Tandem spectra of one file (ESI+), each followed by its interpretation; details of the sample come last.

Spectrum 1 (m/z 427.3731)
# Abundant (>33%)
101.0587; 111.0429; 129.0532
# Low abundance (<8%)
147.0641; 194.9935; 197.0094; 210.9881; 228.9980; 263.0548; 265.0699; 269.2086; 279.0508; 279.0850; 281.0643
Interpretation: By mass alone: 129.0532 C6H9O3+, 111.0429 C6H7O2+, 101.0587 C5H9O2+. Ranked ion formulas (unconfirmed): C26H51O4+, score 0.27. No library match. tR 39.8 min.

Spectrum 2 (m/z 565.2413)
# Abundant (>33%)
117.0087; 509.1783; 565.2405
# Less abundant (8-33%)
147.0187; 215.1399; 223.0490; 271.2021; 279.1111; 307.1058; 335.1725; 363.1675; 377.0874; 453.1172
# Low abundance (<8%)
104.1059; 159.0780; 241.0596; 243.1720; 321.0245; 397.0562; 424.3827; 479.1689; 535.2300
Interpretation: Ion formula probably C29H43O7P2+. tR 39.9 min.
Peak assignments: 147.0187 = C5H8O3P+; 159.0780 = C11H11O+; 215.1399 = C15H19O+; 223.0490 = C11H12O3P+; 241.0596 = C11H14O4P+; 243.1720 = C17H23O+; 271.2021 = C19H27O+; 279.1111 = C15H20O3P+; 307.1058 = C16H20O4P+; 321.0245 = C11H15O7P2+; 335.1725 = C19H28O3P+; 363.1675 = C20H28O4P+; 377.0874 = C15H23O7P2+; 397.0562 = C17H19O7P2+; 453.1172 = C21H27O7P2+; 479.1689 = C24H33O6P2+; 509.1783 = C25H35O7P2+; 535.2300 = C28H41O6P2+; 565.2405 = C29H43O7P2+ precursor

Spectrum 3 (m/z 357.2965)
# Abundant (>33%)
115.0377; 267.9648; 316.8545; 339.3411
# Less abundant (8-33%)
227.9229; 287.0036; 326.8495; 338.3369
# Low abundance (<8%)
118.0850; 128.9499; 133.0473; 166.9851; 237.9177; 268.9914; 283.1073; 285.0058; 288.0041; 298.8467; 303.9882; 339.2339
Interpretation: C21H41O4+; most likely C21H40O4 as [M+H]+. No structure assigned. tR 40.1 min.

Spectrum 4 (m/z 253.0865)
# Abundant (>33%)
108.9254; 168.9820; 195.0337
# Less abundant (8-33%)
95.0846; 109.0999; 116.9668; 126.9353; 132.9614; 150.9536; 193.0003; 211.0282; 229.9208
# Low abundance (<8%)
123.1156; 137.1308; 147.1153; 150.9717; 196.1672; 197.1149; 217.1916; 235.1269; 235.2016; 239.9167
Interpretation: By mass alone: 123.1156 C9H15+, 109.0999 C8H13+, 95.0846 C7H11+. No formula scored well. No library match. tR 40.1 min.

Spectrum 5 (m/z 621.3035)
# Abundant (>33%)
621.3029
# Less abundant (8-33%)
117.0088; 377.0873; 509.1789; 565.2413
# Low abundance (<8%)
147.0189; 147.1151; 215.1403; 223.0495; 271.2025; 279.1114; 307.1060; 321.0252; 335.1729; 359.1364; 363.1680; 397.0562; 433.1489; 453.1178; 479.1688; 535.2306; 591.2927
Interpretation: C33H51O7P2+; most likely C33H50O7P2 as [M+H]+. No structure assigned. A better scan would help confirm this. tR 40.2 min.
Candidates for C33H50O7P2 [M+H]+, with the chance of each: CC(C)(C)c1ccc(OP2OCC3(CO2)COP(=O)(Oc2ccc(C(C)(C)C)cc2C(C)(C)C)OC3)c(C(C)(C)C)c1 0.26; CC(C)(C)c1ccc(OP2(=O)OCC3(CO2)COP(=O)(c2ccc(C(C)(C)C)cc2C(C)(C)C)OC3)c(C(C)(C)C)c1 (in silico) 0.03; none of these 0.71
Peak assignments: 147.0189 = C5H8O3P+; 147.1151 = C11H15+; 215.1403 = C15H19O+; 223.0495 = C11H12O3P+; 271.2025 = C19H27O+; 279.1114 = C15H20O3P+; 307.1060 = C16H20O4P+; 321.0252 = C11H15O7P2+; 335.1729 = C19H28O3P+; 359.1364 = C20H24O4P+; 363.1680 = C20H28O4P+; 377.0873 = C15H23O7P2+; 397.0562 = C17H19O7P2+; 433.1489 = C19H31O7P2+; 453.1178 = C21H27O7P2+; 479.1688 = C24H33O6P2+; 509.1789 = C25H35O7P2+; 535.2306 = C28H41O6P2+; 565.2413 = C29H43O7P2+; 591.2927 = C32H49O6P2+; 621.3029 = C33H51O7P2+ precursor

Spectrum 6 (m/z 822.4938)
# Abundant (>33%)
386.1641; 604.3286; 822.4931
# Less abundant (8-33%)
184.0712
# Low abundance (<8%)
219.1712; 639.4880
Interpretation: Ion formula probably C48H69N3NaO7+. tR 40.2 min.
Candidates for C48H69N3O7 [M+Na]+, with the chance of each: CC(C)(C)c1cc(Cn2c(=O)n(Cc3cc(C(C)(C)C)c(O)c(C(C)(C)C)c3)c(=O)n(Cc3cc(C(C)(C)C)c(O)c(C(C)(C)CO)c3)c2=O)cc(C(C)(C)C)c1O (in silico) 0.06; CC(C)(C)c1cc(Cn2c(=O)n(Cc3cc(C(C)(C)C)c(O)c(C(C)(C)C)c3)c(=O)n(Cc3cc(C(C)(C)C)c(O)c(C(C)(C)C)c3O)c2=O)cc(C(C)(C)C)c1O (in silico) 0.05; CC(C)(C)c1cc(Cn2c(=O)n(Cc3cc(C(C)(C)C)c(O)c(C(C)(C)C)c3)c(=O)n(C(O)c3cc(C(C)(C)C)c(O)c(C(C)(C)C)c3)c2=O)cc(C(C)(C)C)c1O (in silico) 0.04; none of these 0.85
Peak assignments: 184.0712 = C10H11NNaO+; 219.1712 = C15H23O+; 386.1641 = C18H25N3NaO5+; 604.3286 = C33H47N3NaO6+; 822.4931 = C48H69N3NaO7+ precursor

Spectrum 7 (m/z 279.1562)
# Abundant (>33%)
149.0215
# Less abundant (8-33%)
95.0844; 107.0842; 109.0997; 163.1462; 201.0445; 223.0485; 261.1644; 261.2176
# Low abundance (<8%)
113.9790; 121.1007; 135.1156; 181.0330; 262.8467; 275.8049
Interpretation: By mass alone: 163.1462 C12H19+, 135.1156 C10H15+, 109.0997 C8H13+, 107.0842 C8H11+, 95.0844 C7H11+. Ranked ion formulas (unconfirmed): C16H23O4+, score 0.40. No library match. tR 40.3 min.

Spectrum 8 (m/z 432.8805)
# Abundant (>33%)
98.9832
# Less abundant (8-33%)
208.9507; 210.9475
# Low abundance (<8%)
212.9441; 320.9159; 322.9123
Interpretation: Reads as inorganic or metal-containing ion. tR 40.5 min.

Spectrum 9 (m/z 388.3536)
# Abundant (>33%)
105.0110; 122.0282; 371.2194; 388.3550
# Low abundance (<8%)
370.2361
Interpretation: Composition C26H46NO+; not identified further. A better scan would help confirm this. Some main peaks are unassigned, so the spectrum may be mixed. tR 40.7 min.

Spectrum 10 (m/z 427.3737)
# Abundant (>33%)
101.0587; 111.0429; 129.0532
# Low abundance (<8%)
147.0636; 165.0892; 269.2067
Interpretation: C26H51O4+; most likely C26H50O4 as [M+H]+. No structure assigned. tR 40.9 min.
Candidates for C26H50O4 [M+H]+, with the chance of each: bis(8-methylnonyl) hexanedioate, CC(C)CCCCCCCOC(=O)CCCCC(=O)OCCCCCCCC(C)C 0.21; didecyl hexanedioate, CCCCCCCCCCOC(=O)CCCCC(=O)OCCCCCCCCCC 0.08; bis(5-methyl-2-propan-2-ylhexyl) hexanedioate, CC(C)CCC(COC(=O)CCCCC(=O)OCC(CCC(C)C)C(C)C)C(C)C 0.03; none of these 0.68
Peak assignments: 101.0587 = C5H9O2+; 111.0429 = C6H7O2+; 129.0532 = C6H9O3+; 147.0636 = C6H11O4+

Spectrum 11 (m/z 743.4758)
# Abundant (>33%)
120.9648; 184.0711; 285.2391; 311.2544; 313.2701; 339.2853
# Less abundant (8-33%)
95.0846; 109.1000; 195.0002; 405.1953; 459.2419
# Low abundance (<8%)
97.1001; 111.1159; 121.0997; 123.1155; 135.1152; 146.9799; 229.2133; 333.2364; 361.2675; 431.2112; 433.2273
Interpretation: By mass alone: 135.1152 C10H15+, 121.0997 C9H13+, 109.1000 C8H13+, 97.1001 C7H13+, 95.0846 C7H11+. No formula scored well. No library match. tR 41.0 min.

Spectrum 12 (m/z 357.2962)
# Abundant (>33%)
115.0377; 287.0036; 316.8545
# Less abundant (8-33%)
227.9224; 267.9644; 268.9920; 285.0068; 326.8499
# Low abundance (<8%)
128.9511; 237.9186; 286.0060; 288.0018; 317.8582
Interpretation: Ion formula probably C21H41O4+. Some main peaks are unassigned, so the spectrum may be mixed. tR 41.1 min.

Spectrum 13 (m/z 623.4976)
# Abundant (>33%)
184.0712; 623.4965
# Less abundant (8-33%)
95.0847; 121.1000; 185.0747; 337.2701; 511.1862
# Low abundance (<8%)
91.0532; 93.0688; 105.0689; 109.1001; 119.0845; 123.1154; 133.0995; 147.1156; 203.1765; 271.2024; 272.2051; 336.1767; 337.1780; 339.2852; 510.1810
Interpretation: Ranked ion formulas (unconfirmed): C41H67O4+, score 0.75. Top candidate: [M+H]+ of C41H66O4. Under C41H67O4+: main product ions: 339.2852 C21H39O3+, 337.2701 C21H37O3+, 271.2024 C19H27O+, 203.1765 C15H23+, 147.1156 C11H15+, 133.0995 C10H13+, 121.1000 C9H13+, 119.0845 C9H11+, 109.1001 C8H13+, 105.0689 C8H9+, 95.0847 C7H11+, 93.0688 C7H9+, 91.0532 C7H7+. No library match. tR 41.3 min.

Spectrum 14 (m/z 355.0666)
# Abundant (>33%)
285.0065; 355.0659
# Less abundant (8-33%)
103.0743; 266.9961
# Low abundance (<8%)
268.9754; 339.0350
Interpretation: Reads as siloxane background ion. tR 41.4 min.

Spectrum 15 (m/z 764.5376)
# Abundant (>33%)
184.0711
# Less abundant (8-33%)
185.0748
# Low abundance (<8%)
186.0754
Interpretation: A weak lead: PS 34:0, C40H78NO10P, [M+H]+. A better scan would help confirm this. tR 41.7 min.
Peak assignments: 184.0711 = C5H15NO4P+

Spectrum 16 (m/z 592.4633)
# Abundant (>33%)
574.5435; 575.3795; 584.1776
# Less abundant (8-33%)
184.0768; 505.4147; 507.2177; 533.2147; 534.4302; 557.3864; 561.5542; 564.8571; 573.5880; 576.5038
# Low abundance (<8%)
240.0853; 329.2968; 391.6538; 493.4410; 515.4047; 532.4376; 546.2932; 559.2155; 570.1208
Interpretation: Composition C32H67NO6P+; not identified further. A better scan would help confirm this. Some main peaks are unassigned, so the spectrum may be mixed. tR 41.8 min.

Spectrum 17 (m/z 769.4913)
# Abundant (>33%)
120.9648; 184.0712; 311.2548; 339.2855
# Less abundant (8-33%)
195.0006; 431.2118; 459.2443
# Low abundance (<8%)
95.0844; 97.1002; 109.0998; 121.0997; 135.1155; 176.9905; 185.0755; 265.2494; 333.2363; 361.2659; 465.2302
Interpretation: By mass alone: 135.1155 C10H15+, 121.0997 C9H13+, 109.0998 C8H13+, 95.0844 C7H11+. No formula scored well. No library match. tR 41.8 min.

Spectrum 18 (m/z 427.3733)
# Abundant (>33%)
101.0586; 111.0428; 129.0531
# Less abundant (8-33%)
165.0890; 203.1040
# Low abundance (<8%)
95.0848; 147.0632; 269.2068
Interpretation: C26H51O4+; most likely C26H50O4 as [M+H]+. No structure assigned. tR 42.0 min.
Candidates for C26H50O4 [M+H]+, with the chance of each: bis(8-methylnonyl) hexanedioate, CC(C)CCCCCCCOC(=O)CCCCC(=O)OCCCCCCCC(C)C 0.21; didecyl hexanedioate, CCCCCCCCCCOC(=O)CCCCC(=O)OCCCCCCCCCC 0.08; bis(5-methyl-2-propan-2-ylhexyl) hexanedioate, CC(C)CCC(COC(=O)CCCCC(=O)OCC(CCC(C)C)C(C)C)C(C)C 0.03; none of these 0.68
Peak assignments: 101.0586 = C5H9O2+; 111.0428 = C6H7O2+; 129.0531 = C6H9O3+; 147.0632 = C6H11O4+; 165.0890 = C10H13O2+

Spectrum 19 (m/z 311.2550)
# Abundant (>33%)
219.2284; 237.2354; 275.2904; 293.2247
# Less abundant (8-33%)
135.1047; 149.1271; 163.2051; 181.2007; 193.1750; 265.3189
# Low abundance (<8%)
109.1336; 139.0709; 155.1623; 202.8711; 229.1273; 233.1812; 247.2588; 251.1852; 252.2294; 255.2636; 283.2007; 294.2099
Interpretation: Composition C19H35O3+; not identified further. A better scan would help confirm this. Some main peaks are unassigned, so the spectrum may be mixed. tR 42.1 min.

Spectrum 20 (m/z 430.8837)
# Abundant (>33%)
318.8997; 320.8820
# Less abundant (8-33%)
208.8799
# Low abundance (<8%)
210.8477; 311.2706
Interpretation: Reads as inorganic or metal-containing ion. tR 42.2 min.

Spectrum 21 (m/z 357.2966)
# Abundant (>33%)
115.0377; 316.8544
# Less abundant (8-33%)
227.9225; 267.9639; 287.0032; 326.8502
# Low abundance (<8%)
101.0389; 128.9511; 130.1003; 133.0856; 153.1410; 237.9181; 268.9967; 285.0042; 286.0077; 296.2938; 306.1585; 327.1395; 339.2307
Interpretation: Ion formula probably C21H41O4+. Some main peaks are unassigned, so the spectrum may be mixed. tR 42.2 min.

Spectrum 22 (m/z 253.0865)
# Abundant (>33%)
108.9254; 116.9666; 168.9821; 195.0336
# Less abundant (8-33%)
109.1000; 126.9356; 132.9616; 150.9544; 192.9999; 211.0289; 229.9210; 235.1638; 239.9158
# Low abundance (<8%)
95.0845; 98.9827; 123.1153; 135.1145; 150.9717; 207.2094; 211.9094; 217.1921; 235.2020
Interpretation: By mass alone: 123.1153 C9H15+, 109.1000 C8H13+, 95.0845 C7H11+. No formula scored well. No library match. tR 42.2 min.

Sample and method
Organism or sample type: Homo sapiens
Mass spectrometer: LTQ Orbitrap Velos
Strain: Calu-3
Treatment: pandemic H1N1 influenza virus (Cal04)
Time: 24 h
Extract: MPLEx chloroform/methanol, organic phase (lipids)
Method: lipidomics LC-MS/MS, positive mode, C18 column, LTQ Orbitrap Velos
Material: cultured lung cells, lipid extract
Study: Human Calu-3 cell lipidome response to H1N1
